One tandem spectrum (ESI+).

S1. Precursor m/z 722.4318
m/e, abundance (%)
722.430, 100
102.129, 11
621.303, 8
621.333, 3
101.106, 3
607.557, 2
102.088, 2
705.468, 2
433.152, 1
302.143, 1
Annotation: Fragments with one fitting formula: 102.129 C6H16N+. Candidate ion formulas, none certain: C35H64NO14+ (score 0.08, explains 65%). RT = 4.8 min

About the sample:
Source: Mus musculus
Study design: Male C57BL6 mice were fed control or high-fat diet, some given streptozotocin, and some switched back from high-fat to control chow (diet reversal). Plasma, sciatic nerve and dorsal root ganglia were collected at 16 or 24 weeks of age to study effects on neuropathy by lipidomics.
Run details: strain: C57BL/6; time: 24 weeks of age; treatment: control diet; material: dorsal root ganglia
Study: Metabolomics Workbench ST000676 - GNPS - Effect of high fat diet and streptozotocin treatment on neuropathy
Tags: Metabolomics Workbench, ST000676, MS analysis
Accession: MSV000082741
